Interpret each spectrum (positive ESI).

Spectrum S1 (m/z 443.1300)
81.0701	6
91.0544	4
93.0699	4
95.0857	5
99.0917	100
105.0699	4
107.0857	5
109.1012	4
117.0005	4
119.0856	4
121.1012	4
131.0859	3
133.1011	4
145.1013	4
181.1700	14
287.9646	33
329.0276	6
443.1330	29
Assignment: Low-mass fragments fit 99.0917 C5H11N2+, 95.0857 C7H11+, 81.0701 C6H9+. Elutes at 9.4 min.

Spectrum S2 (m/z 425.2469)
81.0702	13	C6H9+
88.0217	53	C3H6NS+
93.0701	11	C7H9+
95.0856	9	C7H11+
107.0857	11	C8H11+
109.0650	9	C7H9O+
109.1012	9	C8H13+
119.0858	14	C9H11+
123.0810	9	C8H11O+
143.0634	22	C6H11N2S+
145.1016	9	C11H13+
149.0965	16	C10H13O+
205.1590	14	C14H21O+
242.1082	11	C11H18N2O2S+•
243.1167	21	C11H19N2O2S+ (C11H18O2 lost)
273.1456	17
306.2193	14	C19H30O3+•
425.2484	100	precursor
Assignment: Tentative composition C22H37N2O4S+. This scan alone may not settle the call. Estimated probability 0.69. Elutes at 9.5 min.

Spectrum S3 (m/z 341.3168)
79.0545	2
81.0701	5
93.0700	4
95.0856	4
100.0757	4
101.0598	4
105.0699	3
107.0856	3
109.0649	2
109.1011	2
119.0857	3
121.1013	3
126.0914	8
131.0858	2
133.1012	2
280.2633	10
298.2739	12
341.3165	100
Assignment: Formula candidates: C20H41N2O2+ 0.65. If right, neutral C20H40N2O2, [M+H]+. Under C20H41N2O2+: assigned ions: 298.2739 C18H36NO2+, 280.2633 C18H34NO+, 133.1012 C10H13+, 131.0858 C10H11+, 126.0914 C7H12NO+, 121.1013 C9H13+, 119.0857 C9H11+, 109.1011 C8H13+, 109.0649 C7H9O+, 107.0856 C8H11+, 105.0699 C8H9+, 101.0598 C5H9O2+, 100.0757 C5H10NO+, 95.0856 C7H11+, 93.0700 C7H9+, 81.0701 C6H9+, 79.0545 C6H7+. Elutes at 9.5 min.

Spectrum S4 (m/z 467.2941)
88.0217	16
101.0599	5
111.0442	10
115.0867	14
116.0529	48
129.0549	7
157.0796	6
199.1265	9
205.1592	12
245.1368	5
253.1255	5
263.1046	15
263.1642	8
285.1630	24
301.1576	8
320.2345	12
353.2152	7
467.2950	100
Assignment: Formula candidates: C25H43N2O4S+ 0.52. Under C25H43N2O4S+: main product ions: 353.2152 C20H33O3S+, 301.1576 C14H25N2O3S+, 285.1630 C14H25N2O2S+, 263.1642 C16H23O3+, 253.1255 C14H21O2S+, 245.1368 C16H21S+, 205.1592 C14H21O+, 199.1265 C10H19N2S+, 157.0796 C7H13N2S+, 129.0549 C6H9O3+, 116.0529 C5H10NS+, 115.0867 C5H11N2O+, 111.0442 C6H7O2+, 101.0599 C5H9O2+, 88.0217 C3H6NS+. Elutes at 9.6 min.

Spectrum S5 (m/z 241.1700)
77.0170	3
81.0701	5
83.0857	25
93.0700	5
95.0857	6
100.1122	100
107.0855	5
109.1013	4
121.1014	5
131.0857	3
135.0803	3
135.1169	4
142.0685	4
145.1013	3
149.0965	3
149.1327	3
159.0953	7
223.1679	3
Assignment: Formula candidates: C16H21N2+ 0.59. If right, neutral C16H20N2, [M+H]+. Under C16H21N2+: main product ions: 121.1014 C9H13+, 109.1013 C8H13+, 107.0855 C8H11+, 100.1122 C6H14N+, 95.0857 C7H11+, 93.0700 C7H9+, 83.0857 C6H11+, 81.0701 C6H9+. Elutes at 9.8 min.

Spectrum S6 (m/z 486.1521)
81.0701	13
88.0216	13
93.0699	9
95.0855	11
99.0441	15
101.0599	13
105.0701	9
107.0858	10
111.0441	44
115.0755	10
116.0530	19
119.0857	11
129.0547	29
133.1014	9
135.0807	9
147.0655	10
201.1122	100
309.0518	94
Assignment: Low-mass fragments fit 147.0655 C6H11O4+, 135.0807 C9H11O+, 133.1014 C10H13+, 129.0547 C6H9O3+, 119.0857 C9H11+, 115.0755 C6H11O2+, 111.0441 C6H7O2+, 107.0858 C8H11+, 105.0701 C8H9+, 101.0599 C5H9O2+, 99.0441 C5H7O2+, 95.0855 C7H11+, 93.0699 C7H9+, 81.0701 C6H9+. Formula candidates: C24H28N3O4S2+ 0.40. Elutes at 10.1 min.

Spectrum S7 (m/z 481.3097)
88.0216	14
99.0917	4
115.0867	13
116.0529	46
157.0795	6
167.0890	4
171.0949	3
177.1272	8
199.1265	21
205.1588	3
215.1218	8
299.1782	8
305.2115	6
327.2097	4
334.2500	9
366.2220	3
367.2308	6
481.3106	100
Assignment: Formula candidates: C26H45N2O4S+ 0.70. If right, neutral C26H44N2O4S, [M+H]+. Under C26H45N2O4S+: main product ions: 367.2308 C21H35O3S+, 327.2097 C17H31N2O2S+, 305.2115 C19H29O3+, 299.1782 C15H27N2O2S+, 215.1218 C10H19N2OS+, 205.1588 C14H21O+, 199.1265 C10H19N2S+, 177.1272 C12H17O+, 171.0949 C8H15N2S+, 167.0890 C10H15S+, 157.0795 C7H13N2S+, 116.0529 C5H10NS+, 115.0867 C5H11N2O+, 99.0917 C5H11N2+, 88.0216 C3H6NS+. Elutes at 10.1 min.

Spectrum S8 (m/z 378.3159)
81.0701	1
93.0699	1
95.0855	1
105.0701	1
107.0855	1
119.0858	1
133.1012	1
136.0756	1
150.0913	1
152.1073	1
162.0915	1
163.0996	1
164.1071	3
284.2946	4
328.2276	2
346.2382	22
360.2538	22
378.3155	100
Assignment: Low-mass fragments fit 164.1071 C10H14NO+, 150.0913 C9H12NO+. Elutes at 10.2 min.

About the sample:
Source given for the study: environmental samples
Acquired on: Q Exactive
Extract: solid-phase extraction (PPL)
Material: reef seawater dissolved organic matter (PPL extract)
Setting: coral reef, Moorea
Project: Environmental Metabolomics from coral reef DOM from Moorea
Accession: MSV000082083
